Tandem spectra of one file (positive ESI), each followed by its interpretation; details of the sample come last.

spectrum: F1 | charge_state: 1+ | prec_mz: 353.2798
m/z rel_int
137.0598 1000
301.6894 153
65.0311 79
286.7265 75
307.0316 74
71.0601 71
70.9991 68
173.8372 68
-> Ranked ion formulas (unconfirmed): C20H37N2O3+ (42% of fragment height). Top candidate: [M+H]+ of C20H36N2O3. If C20H37N2O3+: assigned ions: 137.0598 C8H9O2+, 71.0601 C3H7N2+. Observed at 562 s.

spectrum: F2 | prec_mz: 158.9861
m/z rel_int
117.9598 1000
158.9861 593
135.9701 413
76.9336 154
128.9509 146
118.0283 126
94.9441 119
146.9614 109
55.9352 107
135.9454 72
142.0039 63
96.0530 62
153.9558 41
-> Reads as inorganic or metal-containing ion. Confidence 0.80. Observed at 568 s.

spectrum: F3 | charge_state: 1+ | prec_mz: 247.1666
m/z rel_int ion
124.0871 1000 C6H10N3+
247.1674 58 precursor
-> Ion formula probably C12H19N6+. Confidence 0.74. Observed at 572 s.

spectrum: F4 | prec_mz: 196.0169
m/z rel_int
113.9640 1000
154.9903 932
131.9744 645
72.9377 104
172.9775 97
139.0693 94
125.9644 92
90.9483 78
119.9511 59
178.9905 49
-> Reads as inorganic or metal-containing ion. Confidence 0.80. Observed at 574 s.

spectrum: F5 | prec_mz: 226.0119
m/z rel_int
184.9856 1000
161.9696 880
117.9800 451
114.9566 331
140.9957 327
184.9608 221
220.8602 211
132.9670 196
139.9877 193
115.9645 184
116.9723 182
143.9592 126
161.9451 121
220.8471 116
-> Reads as inorganic or metal-containing ion. Confidence 0.80. Observed at 575 s.

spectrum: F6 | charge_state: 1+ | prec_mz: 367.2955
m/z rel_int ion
137.0598 1000 C8H9O2+
217.7476 222
322.2377 118 C19H32NO3+ (loss of C2H7N)
198.1849 72 C12H24NO+
-> Ion C21H39N2O3+, likely [M+NH4]+ of C21H35NO3; structure open. Confidence 0.76. Observed at 578 s.
Chance of each structure for C21H35NO3 [M+NH4]+: 0.11 N-[(4-hydroxy-3-methoxyphenyl)methyl]tridecanamide, CCCCCCCCCCCCC(=O)NCc1ccc(O)c(OC)c1 (in silico) | 0.05 COc1cc(CNC(=O)CCCCCCCCCC(C)C)ccc1O (in silico) | 0.84 something else

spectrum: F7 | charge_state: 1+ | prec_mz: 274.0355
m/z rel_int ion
167.9937 1000 C7H6NS2+
107.0495 194 C7H7O+
219.8926 85
-> Ion C14H12NOS2+, likely [M+H]+ of C14H11NOS2; structure open. Confidence 0.81. Observed at 582 s.

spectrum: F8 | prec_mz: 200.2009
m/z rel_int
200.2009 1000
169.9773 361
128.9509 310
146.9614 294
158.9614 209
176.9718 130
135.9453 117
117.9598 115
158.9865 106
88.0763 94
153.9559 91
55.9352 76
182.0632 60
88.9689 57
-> Ion C12H26NO+, likely [M+H]+ of C12H25NO; structure open. Much of the strong signal is not assigned to this ion. Observed at 584 s.

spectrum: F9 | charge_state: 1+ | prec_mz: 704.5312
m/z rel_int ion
510.4885 1000 C32H64NO3+
528.4987 386 C32H66NO4+
284.2947 188 C18H38NO+
266.2843 163 C18H36N+
244.2269 106 C14H30NO2+
492.4776 74 C32H62NO2+
60.0451 67 C2H6NO+
301.6954 59
95.0860 53 C7H11+
-> [M+H]+ of C38H73NO10; a weak lead is Alpha-Galactouronosylceramide II, CCCCCCCCCCCCCCCC(O)C(COC1OC(C(=O)O)C(O)C(O)C1O)NC(=O)C(O)CCCCCCCCCCCC or something close to it. Likely class: Sphingolipids. Confidence 0.69. Observed at 585 s.
Chance of each structure for C38H73NO10 [M+H]+: 0.69 Alpha-Galactouronosylceramide II, CCCCCCCCCCCCCCCC(O)C(COC1OC(C(=O)O)C(O)C(O)C1O)NC(=O)C(O)CCCCCCCCCCCC | 0.31 something else

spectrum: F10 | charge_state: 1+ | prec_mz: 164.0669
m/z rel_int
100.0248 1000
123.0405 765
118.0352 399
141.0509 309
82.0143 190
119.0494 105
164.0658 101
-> Reads as magnesium adduct ion (MgC6H10N3O+). Confidence 0.56. Observed at 587 s.

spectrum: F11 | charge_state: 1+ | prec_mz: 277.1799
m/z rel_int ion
165.0548 1000 C9H9O3+
221.1172 647 C13H17O3+ (loss of C4H8)
147.0442 496 C9H7O2+
216.7570 444
57.0707 274 C4H9+
203.1066 179 C13H15O2+ (loss of C4H10O)
259.1692 81 C17H23O2+ (loss of H2O)
277.1779 59 precursor
249.1254 42
-> [M+H]+ of C17H24O3; best candidate, uncertain: 3,5-Di-tert-butyl-4-hydroxycinnamic acid, (E)-, CC(C)(C)c1cc(C=CC(=O)O)cc(C(C)(C)C)c1O. Likely class: Cinnamic acids and derivatives. Confidence 0.69. Observed at 591 s.
Chance of each structure for C17H24O3 [M+H]+: 0.69 3,5-Di-tert-butyl-4-hydroxycinnamic acid, (E)-, CC(C)(C)c1cc(C=CC(=O)O)cc(C(C)(C)C)c1O | 0.04 6,8-ditert-butyl-2-hydroxy-2,3-dihydrochromen-4-one, CC(C)(C)c1cc2c(c(C(C)(C)C)c1)OC(O)CC2=O | 0.27 something else

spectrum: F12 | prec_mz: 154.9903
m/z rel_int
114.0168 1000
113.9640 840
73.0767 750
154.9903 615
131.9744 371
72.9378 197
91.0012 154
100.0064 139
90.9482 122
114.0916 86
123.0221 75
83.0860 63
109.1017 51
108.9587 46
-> Reads as iron adduct ion (FeC4H7N2O+). Confidence 0.90. Observed at 596 s.

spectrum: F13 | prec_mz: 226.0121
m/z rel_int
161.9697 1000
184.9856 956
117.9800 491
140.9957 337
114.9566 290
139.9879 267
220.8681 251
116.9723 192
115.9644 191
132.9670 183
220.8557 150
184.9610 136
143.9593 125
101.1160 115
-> Reads as inorganic or metal-containing ion. Confidence 0.80. Observed at 596 s.

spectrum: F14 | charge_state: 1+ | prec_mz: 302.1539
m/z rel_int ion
105.0703 1000 C8H9+
198.0915 562 C13H12NO+
302.1544 382 precursor
-> Ion C21H20NO+, likely [M+H]+ of C21H19NO; structure open. Confidence 0.87. Observed at 599 s.

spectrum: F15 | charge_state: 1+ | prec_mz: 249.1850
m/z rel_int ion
249.1850 1000 precursor
193.1225 401 C12H17O2+ (*c1cc(C(C)=O)cc(C(C)(C)C)c1O)
57.0706 64 C4H9+ (*C(C)(C)C)
137.0597 29 C8H9O2+
-> [M+H]+ of C16H24O2, probably 3',5'-Bis(tert-butyl)-4'-hydroxyacetophenone, CC(=O)c1cc(C(C)(C)C)c(O)c(C(C)(C)C)c1. Confidence 0.75. Observed at 600 s.
Chance of each structure for C16H24O2 [M+H]+: 0.75 3',5'-Bis(tert-butyl)-4'-hydroxyacetophenone, CC(=O)c1cc(C(C)(C)C)c(O)c(C(C)(C)C)c1 | 0.03 1-(3,5-ditert-butyl-2-hydroxyphenyl)ethanone, CC(=O)c1cc(C(C)(C)C)cc(C(C)(C)C)c1O | 0.03 7-tert-butyl-2,2,8-trimethyl-3,4-dihydrochromen-6-ol, Cc1c2c(cc(O)c1C(C)(C)C)CCC(C)(C)O2 | 0.19 something else

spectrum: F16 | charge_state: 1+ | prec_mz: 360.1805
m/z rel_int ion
163.0754 1000 C10H11O2+
216.0893 625
105.0339 261 C7H5O+
301.6868 60
279.2321 47
-> Ion formula probably C20H26NO5+. Confidence 0.88. Observed at 604 s.

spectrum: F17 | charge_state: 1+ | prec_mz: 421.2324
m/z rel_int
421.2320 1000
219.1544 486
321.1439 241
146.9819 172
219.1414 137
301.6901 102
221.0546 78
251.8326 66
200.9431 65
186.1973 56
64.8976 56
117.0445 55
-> Ion formula C18H39NaO7P+; adduct and structure open. Observed at 606 s.

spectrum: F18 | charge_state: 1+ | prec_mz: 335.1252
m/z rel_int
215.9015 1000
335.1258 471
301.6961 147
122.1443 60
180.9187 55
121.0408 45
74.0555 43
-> Ion formula C19H20NaO4+; adduct and structure open. Another ion of the same compound would help confirm this. Much of the strong signal is not assigned to this ion. Observed at 612 s.

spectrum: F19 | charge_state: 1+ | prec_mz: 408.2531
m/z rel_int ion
105.0703 1000 C8H9+
183.1017 398 C10H15O3+
219.9303 109
89.0602 54
287.1635 49
121.0650 46 C8H9O+
-> Ion formula probably C26H34NO3+. Confidence 0.84. Observed at 614 s.

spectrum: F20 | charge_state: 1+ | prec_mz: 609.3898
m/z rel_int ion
273.1121 1000 C16H17O4+
301.6897 168
259.0966 125 C15H15O4+
271.0968 118 C16H15O4+
213.0906 73 C14H13O2+
423.2152 63
152.0709 59 C8H10NO2+
137.0599 48 C8H9O2+
440.2440 47 C26H34NO5+
432.2216 41
-> [M+H]+ of C36H52N2O6; best candidate, uncertain: COc1cc(CNC(=O)CCCCC=CC(C)C)cc(-c2cc(CNC(=O)CCCCC=CC(C)C)cc(OC)c2O)c1O. Confidence 0.50. Observed at 619 s.
Chance of each structure for C36H52N2O6 [M+H]+: 0.50 COc1cc(CNC(=O)CCCCC=CC(C)C)cc(-c2cc(CNC(=O)CCCCC=CC(C)C)cc(OC)c2O)c1O | 0.06 COc1c(O)ccc(CNC(=O)CCCCC=CC(C)C)c1-c1c(CNC(=O)CCCCC=CC(C)C)ccc(O)c1OC | 0.06 COc1cc(CNC(=O)CCCCC=CC(C)C)cc(-c2c(CNC(=O)CCCCC=CC(C)C)ccc(O)c2OC)c1O | 0.05 COc1cc(CNC(=O)CCCCC=CC(C)C)ccc1Oc1cc(CNC(=O)CCCCC=CC(C)C)cc(OC)c1O | 0.33 something else

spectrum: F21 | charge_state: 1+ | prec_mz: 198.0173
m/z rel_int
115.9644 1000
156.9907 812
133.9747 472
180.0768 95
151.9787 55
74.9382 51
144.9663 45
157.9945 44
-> Reads as inorganic or metal-containing ion. Confidence 0.80. Observed at 619 s.

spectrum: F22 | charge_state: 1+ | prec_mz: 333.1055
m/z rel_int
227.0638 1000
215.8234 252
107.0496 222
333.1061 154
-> Ranked ion formulas (unconfirmed): C20H17N2OS+ (59% of fragment height). Top candidate: [M+H]+ of C20H16N2OS. If C20H17N2OS+: fragment formulas: 227.0638 C13H11N2S+, 107.0496 C7H7O+. Observed at 623 s.

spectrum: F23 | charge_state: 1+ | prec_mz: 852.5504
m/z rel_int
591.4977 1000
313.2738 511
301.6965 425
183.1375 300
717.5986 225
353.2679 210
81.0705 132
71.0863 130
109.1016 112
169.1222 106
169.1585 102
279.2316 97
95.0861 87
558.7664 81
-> Unknown. Observed at 624 s.

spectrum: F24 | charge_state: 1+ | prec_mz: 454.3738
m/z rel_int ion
89.0603 1000 C4H9O2+
437.3479 517 C23H49O7+ (loss of NH3)
133.0861 516 C6H13O3+
57.0707 256 C4H9+
71.0862 255 C5H11+
85.1018 220 C6H13+
301.6976 199
177.1122 198 C8H17O4+
283.1752 145 C12H27O7+
243.2326 75 C15H31O2+
138.1499 66
130.0864 66
245.3004 64
296.3094 62
-> [M+NH4]+ of C23H48O7; a weak lead is CCCCCCCCCCCOCCOCCOCCOCCOCCOCCO or something close to it. Likely class: Organooxygen compounds. Confidence 0.65. Observed at 628 s.
Chance of each structure for C23H48O7 [M+NH4]+: 0.65 CCCCCCCCCCCOCCOCCOCCOCCOCCOCCO | 0.35 something else

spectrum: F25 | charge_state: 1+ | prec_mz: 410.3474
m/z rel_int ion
215.8060 1000
89.0603 876
393.3203 576
133.0859 460
239.1488 356 C10H23O6+
85.1018 202 C6H13+
71.0862 191 C5H11+
57.0707 168 C4H9+
177.1124 139
301.7035 117
301.6835 88
243.2321 85
130.0872 70
151.0971 67 C6H15O4+
-> Ion formula C21H48NO6+; adduct and structure open. Likely class: Organooxygen compounds. Confidence 1.00. Observed at 629 s.

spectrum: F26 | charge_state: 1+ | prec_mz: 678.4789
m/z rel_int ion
216.1457 1000
89.0603 730 C4H9O2+
133.0860 600 C6H13O3+
291.2321 251 C19H31O2+
71.0863 248 C5H11+
177.1122 202 C8H17O4+
85.1016 185 C6H13+
57.0707 161 C4H9+
301.6931 155
247.2056 153 C17H27O+
121.0649 146 C8H9O+
130.0862 128
661.4504 128
87.0446 115 C4H7O2+
-> Ion formula C35H68NO11+; adduct and structure open. Likely class: Phenol ethers. Confidence 0.99. Observed at 630 s.

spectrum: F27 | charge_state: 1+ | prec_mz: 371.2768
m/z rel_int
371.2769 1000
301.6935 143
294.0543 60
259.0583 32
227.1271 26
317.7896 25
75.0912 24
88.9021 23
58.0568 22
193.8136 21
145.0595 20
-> Ion formula C19H40NaO5+; adduct and structure open. Another ion of the same compound would help confirm this. Observed at 632 s.

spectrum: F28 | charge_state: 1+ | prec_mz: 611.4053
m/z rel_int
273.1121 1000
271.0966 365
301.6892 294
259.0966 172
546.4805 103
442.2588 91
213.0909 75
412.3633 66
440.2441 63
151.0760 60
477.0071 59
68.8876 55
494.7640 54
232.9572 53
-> Ranked ion formulas (unconfirmed): C36H55N2O6+ (49% of fragment height). Observed at 633 s.

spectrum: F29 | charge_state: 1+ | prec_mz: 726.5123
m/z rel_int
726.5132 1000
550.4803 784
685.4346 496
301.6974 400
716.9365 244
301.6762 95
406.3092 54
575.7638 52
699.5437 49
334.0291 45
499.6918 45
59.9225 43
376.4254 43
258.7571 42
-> Ion formula C38H73NNaO10+; adduct and structure open. Another ion of the same compound would help confirm this. Observed at 637 s.

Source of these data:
Mass spectrometer: Q-Exactive HF
Study design: An interlaboratory comparison of dissolved organic matter (DOM) samples analysed by LC-MS/MS in one lab. Samples include environmental and Synechococcus-derived DOM extracts, with dilution or mixing series, plus blanks and a QC mix.
Preparation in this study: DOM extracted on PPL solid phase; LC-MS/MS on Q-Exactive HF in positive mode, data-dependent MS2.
Run type: pooled QC
Method: Q-Exactive HF, positive mode, MS2
Project: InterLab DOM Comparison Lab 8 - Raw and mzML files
